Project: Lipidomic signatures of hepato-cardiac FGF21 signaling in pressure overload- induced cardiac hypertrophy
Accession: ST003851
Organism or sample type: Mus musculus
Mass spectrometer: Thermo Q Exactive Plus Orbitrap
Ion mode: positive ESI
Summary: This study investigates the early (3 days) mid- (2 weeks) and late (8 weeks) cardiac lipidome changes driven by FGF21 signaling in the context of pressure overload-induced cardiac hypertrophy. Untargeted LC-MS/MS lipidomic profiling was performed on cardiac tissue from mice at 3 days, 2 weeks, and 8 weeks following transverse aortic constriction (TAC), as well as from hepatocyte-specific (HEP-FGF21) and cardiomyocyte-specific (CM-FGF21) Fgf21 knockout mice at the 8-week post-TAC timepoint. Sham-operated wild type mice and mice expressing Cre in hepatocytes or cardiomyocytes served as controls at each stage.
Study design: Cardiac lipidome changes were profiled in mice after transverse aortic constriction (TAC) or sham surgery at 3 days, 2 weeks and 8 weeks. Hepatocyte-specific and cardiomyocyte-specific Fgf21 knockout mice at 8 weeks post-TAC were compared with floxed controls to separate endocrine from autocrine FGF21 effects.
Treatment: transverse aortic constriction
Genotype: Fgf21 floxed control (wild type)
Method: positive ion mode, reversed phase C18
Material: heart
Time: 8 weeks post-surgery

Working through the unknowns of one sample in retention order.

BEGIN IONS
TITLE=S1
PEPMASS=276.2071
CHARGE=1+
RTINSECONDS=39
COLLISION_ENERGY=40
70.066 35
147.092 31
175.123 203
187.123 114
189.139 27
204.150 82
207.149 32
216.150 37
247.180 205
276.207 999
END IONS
Small ions: 70.066 C4H8N+. Commonly read as 70.066 (proline immonium), though other structures fit.

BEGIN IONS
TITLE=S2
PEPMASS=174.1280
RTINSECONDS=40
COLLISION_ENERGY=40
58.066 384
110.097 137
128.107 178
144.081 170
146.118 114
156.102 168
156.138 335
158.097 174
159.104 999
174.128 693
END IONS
C12H16N+; most likely C12H15N as [M+H]+. No structure assigned.
Peak formulas, by exact mass: 58.066 C3H8N+ (C9H8 lost); 110.097 C7H12N+ (C5H4 lost); 144.081 C10H10N+ (C2H6 lost); 158.097 C11H12N+ (CH4 lost); 159.104 C11H13N+•; 174.128 C12H16N+ precursor
Ranked candidates for C12H15N [M+H]+: 2,3,3,5-tetramethylindole, CC1=Nc2ccc(C)cc2C1(C)C, p=10%; something else, p=90%

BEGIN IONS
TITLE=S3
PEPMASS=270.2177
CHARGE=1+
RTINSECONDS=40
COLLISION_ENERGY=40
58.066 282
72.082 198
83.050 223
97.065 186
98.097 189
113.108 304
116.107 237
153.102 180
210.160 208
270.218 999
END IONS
Small ions: 116.107 C6H14NO+, 113.108 C6H13N2+, 98.097 C6H12N+, 97.065 C6H9O+, 83.050 C5H7O+, 72.082 C4H10N+.

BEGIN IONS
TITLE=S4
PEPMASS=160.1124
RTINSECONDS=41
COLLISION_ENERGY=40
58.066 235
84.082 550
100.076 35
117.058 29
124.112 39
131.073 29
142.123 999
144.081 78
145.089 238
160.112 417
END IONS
C11H14N+; most likely C11H13N as [M+H]+. No structure assigned. The spectrum may be mixed.
Peak formulas, by exact mass: 58.066 C3H8N+ (C8H6 lost); 84.082 C5H10N+ (C6H4 lost); 144.081 C10H10N+ (CH4 lost); 145.089 C10H11N+•; 160.112 C11H14N+ precursor

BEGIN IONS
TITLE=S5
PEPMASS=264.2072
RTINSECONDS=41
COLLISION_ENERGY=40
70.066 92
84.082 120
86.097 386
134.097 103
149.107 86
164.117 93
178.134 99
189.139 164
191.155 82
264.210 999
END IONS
Small ions: 86.097 C5H12N+, 84.082 C5H10N+, 70.066 C4H8N+. Commonly read as 86.097 (leucine or isoleucine immonium), 84.082 (lysine or pipecolate immonium), 70.066 (proline immonium), though other structures fit. The spectrum may be mixed.

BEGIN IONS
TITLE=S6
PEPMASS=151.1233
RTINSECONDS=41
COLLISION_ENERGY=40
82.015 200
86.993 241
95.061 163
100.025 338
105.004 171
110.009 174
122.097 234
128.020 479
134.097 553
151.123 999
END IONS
C9H15N2+; most likely C9H14N2 as [M+H]+. No structure assigned.

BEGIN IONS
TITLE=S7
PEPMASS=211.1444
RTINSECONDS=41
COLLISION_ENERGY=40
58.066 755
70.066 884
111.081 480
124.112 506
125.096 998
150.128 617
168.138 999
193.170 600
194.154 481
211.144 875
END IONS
C11H19N2O2+; most likely C11H18N2O2 as [M+H]+. No structure assigned. The spectrum may be mixed.
Peak formulas, by exact mass: 58.066 C3H8N+ (C8H11NO2 lost); 70.066 C4H8N+ (C7H11NO2 lost); 111.081 C7H11O+ (C4H8N2O lost); 124.112 C8H14N+ (C3H5NO2 lost); 125.096 C8H13O+ (C3H6N2O lost); 150.128 C10H16N+ (CH3NO2 lost); 168.138 C10H18NO+ (HNCO lost); 211.144 C11H19N2O2+ precursor
Ranked candidates for C11H18N2O2 [M+H]+: 2-[7-(2-oxoethylideneamino)heptylimino]acetaldehyde, O=CC=NCCCCCCCN=CC=O, p=7%; 3-methyl-N-(2-oxoazepan-3-yl)but-2-enamide, CC(C)=CC(=O)NC1CCCCNC1=O, p=3%; something else, p=90%

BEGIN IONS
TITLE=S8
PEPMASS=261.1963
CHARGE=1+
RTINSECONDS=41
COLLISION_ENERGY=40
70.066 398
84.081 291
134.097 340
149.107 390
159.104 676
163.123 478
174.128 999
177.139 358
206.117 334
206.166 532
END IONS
Ion formula probably C16H25N2O+. This ion alone may not settle the call. The spectrum may be mixed.
Peak formulas, by exact mass: 70.066 C4H8N+ (C12H17NO lost); 84.081 C5H10N+ (C11H15NO lost); 149.107 C9H13N2+ (C7H12O lost); 159.104 C11H13N+•; 163.123 C10H15N2+ (C6H10O lost); 174.128 C12H16N+ (C4H9NO lost)

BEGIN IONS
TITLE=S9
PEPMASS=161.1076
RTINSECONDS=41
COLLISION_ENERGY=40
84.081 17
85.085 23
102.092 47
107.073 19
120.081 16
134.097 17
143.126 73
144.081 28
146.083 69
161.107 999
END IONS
Ion formula probably C10H13N2+. The call may need more than this one scan.

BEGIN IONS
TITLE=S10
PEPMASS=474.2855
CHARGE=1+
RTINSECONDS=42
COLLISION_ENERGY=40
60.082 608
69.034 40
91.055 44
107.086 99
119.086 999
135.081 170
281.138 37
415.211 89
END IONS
Small ions: 119.086 C9H11+, 107.086 C8H11+.

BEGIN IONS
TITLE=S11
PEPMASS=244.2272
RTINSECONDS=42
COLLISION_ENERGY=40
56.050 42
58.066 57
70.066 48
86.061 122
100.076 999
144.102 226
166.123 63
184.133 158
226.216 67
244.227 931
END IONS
Tentative formulas, best first: C14H30NO2+ (46% of fragment height). Top candidate: [M+H]+ of C14H29NO2. Under C14H30NO2+: assigned ions: 144.102 C7H14NO2+, 100.076 C5H10NO+, 86.061 C4H8NO+, 70.066 C4H8N+, 58.066 C3H8N+, 56.050 C3H6N+. The spectrum may be mixed.

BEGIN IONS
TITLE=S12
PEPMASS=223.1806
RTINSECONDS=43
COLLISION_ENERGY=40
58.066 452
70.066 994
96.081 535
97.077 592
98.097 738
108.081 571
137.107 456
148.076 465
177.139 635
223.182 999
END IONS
Ion formula probably C13H23N2O+. This ion alone may not settle the call. The spectrum may be mixed.
Peak formulas, by exact mass: 58.066 C3H8N+ (C10H15NO lost); 70.066 C4H8N+ (C9H15NO lost); 96.081 C6H10N+ (C7H13NO lost); 97.077 C5H9N2+ (C8H14O lost); 98.097 C6H12N+ (C7H11NO lost); 108.081 C7H10N+ (C6H13NO lost); 137.107 C8H13N2+ (C5H10O lost); 177.139 C11H17N2+ (C2H6O lost); 223.182 C13H23N2O+ precursor

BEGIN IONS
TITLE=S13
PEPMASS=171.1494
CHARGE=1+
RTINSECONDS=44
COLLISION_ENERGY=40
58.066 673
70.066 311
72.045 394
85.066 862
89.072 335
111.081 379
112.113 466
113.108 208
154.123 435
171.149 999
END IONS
C9H19N2O+; most likely C9H18N2O as [M+H]+. No structure assigned.
Peak formulas, by exact mass: 58.066 C3H8N+ (C6H11NO lost); 70.066 C4H8N+ (C5H11NO lost); 72.045 C3H6NO+ (C6H13N lost); 85.066 C5H9O+ (C4H10N2 lost); 89.072 C3H9N2O+ (C6H10 lost); 111.081 C7H11O+ (C2H8N2 lost); 112.113 C7H14N+ (C2H5NO lost); 113.108 C6H13N2+ (C3H6O lost); 154.123 C9H16NO+ (NH3 lost); 171.149 C9H19N2O+ precursor

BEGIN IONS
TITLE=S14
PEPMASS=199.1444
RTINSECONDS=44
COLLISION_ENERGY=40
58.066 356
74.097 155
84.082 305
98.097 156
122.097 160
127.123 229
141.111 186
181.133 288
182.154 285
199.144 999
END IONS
Small ions: 127.123 C7H15N2+, 98.097 C6H12N+, 84.082 C5H10N+, 74.097 C4H12N+. Commonly read as 84.082 (lysine or pipecolate immonium), though other structures fit. The spectrum may be mixed.

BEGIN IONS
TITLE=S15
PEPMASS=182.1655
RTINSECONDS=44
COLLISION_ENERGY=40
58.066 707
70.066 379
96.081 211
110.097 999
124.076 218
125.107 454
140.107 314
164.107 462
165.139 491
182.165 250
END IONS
C10H20N3+; most likely C10H19N3 as [M+H]+. No structure assigned. The spectrum may be mixed.
Peak formulas, by exact mass: 58.066 C3H8N+ (C7H12N2 lost); 70.066 C4H8N+ (C6H12N2 lost); 96.081 C6H10N+ (C4H10N2 lost); 110.097 C7H12N+ (C3H8N2 lost); 125.107 C7H13N2+ (C3H7N lost); 165.139 C10H17N2+ (NH3 lost); 182.165 C10H20N3+ precursor

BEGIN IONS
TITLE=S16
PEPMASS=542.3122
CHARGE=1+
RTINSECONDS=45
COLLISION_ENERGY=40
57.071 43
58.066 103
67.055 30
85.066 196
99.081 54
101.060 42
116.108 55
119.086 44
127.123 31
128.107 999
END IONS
Tentative formulas, best first: C31H44NO7+ (74% of fragment height). Under C31H44NO7+: fragment formulas: 128.107 C7H14NO+, 119.086 C9H11+, 116.108 C6H14NO+, 101.060 C5H9O2+, 99.081 C6H11O+, 85.066 C5H9O+, 58.066 C3H8N+, 57.071 C4H9+.

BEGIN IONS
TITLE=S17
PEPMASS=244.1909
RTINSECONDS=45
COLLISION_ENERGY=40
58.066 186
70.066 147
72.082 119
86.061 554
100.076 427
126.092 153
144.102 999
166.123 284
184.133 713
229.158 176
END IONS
Small ions: 126.092 C7H12NO+, 100.076 C5H10NO+, 86.061 C4H8NO+, 72.082 C4H10N+, 70.066 C4H8N+. The spectrum may be mixed.

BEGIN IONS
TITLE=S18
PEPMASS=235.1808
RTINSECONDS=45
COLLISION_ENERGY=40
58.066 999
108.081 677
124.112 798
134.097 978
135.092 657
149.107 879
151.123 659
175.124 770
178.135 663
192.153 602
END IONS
Small ions: 124.112 C8H14N+, 108.081 C7H10N+. The spectrum may be mixed.

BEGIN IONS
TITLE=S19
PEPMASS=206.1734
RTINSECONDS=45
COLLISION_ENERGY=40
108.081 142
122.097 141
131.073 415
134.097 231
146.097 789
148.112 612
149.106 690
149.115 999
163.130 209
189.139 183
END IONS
No confident match or formula. The spectrum may be mixed.

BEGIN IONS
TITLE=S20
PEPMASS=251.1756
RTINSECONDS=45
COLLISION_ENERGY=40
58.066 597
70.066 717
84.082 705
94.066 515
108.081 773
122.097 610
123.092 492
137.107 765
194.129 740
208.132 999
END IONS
Ion formula probably C14H23N2O2+. The call may need more than this one scan. The spectrum may be mixed.
Peak formulas, by exact mass: 58.066 C3H8N+ (C11H15NO2 lost); 70.066 C4H8N+ (C10H15NO2 lost); 84.082 C5H10N+ (C9H13NO2 lost); 94.066 C6H8N+ (C8H15NO2 lost); 108.081 C7H10N+ (C7H13NO2 lost); 123.092 C7H11N2+ (C7H12O2 lost); 137.107 C8H13N2+ (C6H10O2 lost)

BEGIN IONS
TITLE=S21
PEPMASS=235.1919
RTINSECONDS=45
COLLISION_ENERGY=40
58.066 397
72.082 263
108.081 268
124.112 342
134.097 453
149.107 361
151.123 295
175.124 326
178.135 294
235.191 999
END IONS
Small ions: 124.112 C8H14N+, 108.081 C7H10N+, 72.082 C4H10N+. The spectrum may be mixed.

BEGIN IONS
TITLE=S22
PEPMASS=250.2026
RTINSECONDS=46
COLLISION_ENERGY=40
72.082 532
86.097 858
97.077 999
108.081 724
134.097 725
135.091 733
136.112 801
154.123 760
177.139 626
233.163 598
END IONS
Tentative formulas, best first: C13H24N5+ (67% of fragment height). Small ions: 97.077 C5H9N2+, 86.097 C5H12N+, 72.082 C4H10N+. Commonly read as 86.097 (leucine or isoleucine immonium), though other structures fit. The spectrum may be mixed.

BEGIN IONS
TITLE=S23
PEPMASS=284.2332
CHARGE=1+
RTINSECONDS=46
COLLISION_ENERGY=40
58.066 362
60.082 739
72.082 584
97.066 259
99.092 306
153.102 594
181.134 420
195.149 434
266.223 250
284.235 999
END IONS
Mass differences fit H2O to 266.223. Small ions: 99.092 C5H11N2+, 97.066 C6H9O+, 72.082 C4H10N+. The spectrum may be mixed.

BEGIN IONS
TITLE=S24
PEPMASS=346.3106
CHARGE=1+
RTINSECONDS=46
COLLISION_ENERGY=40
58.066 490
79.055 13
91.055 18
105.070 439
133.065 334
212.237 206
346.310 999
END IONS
C23H40NO+; most likely C23H40NO as [M]+. No structure assigned. Class: Benzene and substituted derivatives.
Peak formulas, by exact mass: 58.066 C3H8N+; 105.070 C8H9+; 133.065 C9H9O+; 346.310 C23H40NO+ precursor
Ranked candidates for C23H40NO [M]+: CCCCCCCCCCCC[N+](C)(C)Cc1ccc(C(C)=O)cc1 (in silico), p=20%; dodecyl-dimethyl-[(2R)-1-oxo-1-phenylpropan-2-yl]azanium, CCCCCCCCCCCC[N+](C)(C)C(C)C(=O)c1ccccc1, p=3%; something else, p=77%

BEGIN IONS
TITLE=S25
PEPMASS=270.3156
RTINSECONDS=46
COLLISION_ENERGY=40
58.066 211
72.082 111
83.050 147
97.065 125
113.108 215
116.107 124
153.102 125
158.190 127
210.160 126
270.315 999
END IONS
Ion formula C18H40N+; adduct and structure open. This scan alone may not settle the call. The spectrum may be mixed.

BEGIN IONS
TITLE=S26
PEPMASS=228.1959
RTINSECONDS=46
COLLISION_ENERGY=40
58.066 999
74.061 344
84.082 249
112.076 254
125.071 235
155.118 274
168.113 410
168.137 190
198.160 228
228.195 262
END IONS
Ion formula probably C13H26NO2+. The spectrum may be mixed.
Peak formulas, by exact mass: 58.066 C3H8N+ (C10H18O2 lost); 74.061 C3H8NO+ (C10H18O lost); 84.082 C5H10N+ (C8H16O2 lost); 112.076 C6H10NO+ (C7H16O lost); 228.195 C13H26NO2+ precursor

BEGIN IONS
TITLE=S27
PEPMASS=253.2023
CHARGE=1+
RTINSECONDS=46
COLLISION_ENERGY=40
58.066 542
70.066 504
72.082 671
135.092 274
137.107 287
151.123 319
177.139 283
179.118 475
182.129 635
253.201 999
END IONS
Small ions: 72.082 C4H10N+, 70.066 C4H8N+. Commonly read as 70.066 (proline immonium), though other structures fit. The spectrum may be mixed.

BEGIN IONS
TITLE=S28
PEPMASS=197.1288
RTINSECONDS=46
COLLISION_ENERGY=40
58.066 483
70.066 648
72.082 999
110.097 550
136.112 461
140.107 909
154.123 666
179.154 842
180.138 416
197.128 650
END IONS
Ion formula probably C10H17N2O2+. The spectrum may be mixed.
Peak formulas, by exact mass: 58.066 C3H8N+ (C7H9NO2 lost); 70.066 C4H8N+ (C6H9NO2 lost); 72.082 C4H10N+ (C6H7NO2 lost); 110.097 C7H12N+ (C3H5NO2 lost); 136.112 C9H14N+ (CH3NO2 lost); 140.107 C8H14NO+ (C2H3NO lost); 154.123 C9H16NO+ (HNCO lost); 197.128 C10H17N2O2+ precursor

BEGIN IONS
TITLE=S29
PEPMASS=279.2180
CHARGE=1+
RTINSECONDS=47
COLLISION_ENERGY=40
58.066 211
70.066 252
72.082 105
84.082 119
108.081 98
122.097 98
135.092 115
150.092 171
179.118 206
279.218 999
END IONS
Small ions: 108.081 C7H10N+, 84.082 C5H10N+, 72.082 C4H10N+, 70.066 C4H8N+. Commonly read as 84.082 (lysine or pipecolate immonium), 70.066 (proline immonium), though other structures fit. The spectrum may be mixed.

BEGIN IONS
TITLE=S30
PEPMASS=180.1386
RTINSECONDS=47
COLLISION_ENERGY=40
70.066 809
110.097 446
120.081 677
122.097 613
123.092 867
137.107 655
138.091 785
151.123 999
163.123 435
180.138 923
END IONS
Ion formula probably C11H18NO+. The spectrum may be mixed.
Peak formulas, by exact mass: 70.066 C4H8N+ (C7H10O lost); 110.097 C7H12N+ (C4H6O lost); 138.091 C8H12NO+ (C3H6 lost); 180.138 C11H18NO+ precursor

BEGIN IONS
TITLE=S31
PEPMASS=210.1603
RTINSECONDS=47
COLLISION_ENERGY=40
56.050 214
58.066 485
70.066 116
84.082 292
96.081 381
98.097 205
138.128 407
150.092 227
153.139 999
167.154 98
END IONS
Small ions: 138.128 C9H16N+, 98.097 C6H12N+, 96.081 C6H10N+, 84.082 C5H10N+, 70.066 C4H8N+. Commonly read as 84.082 (lysine or pipecolate immonium), though other structures fit. The spectrum may be mixed.

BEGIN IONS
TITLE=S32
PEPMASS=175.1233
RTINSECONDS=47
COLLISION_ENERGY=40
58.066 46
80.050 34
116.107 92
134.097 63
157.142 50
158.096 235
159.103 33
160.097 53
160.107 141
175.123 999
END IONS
Mass differences fit NH3 to 158.096. Small ions: 159.103 C8H15O3+, 80.050 C5H6N+.

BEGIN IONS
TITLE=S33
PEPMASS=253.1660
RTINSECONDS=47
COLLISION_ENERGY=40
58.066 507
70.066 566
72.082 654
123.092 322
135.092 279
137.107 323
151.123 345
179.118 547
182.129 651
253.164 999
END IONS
Small ions: 123.092 C7H11N2+, 72.082 C4H10N+, 70.066 C4H8N+. Commonly read as 70.066 (proline immonium), though other structures fit. The spectrum may be mixed.

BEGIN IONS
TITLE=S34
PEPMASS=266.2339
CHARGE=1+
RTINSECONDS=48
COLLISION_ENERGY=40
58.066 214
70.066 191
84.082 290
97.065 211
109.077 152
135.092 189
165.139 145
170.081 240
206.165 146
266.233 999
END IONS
Small ions: 109.077 C6H9N2+. The spectrum may be mixed.
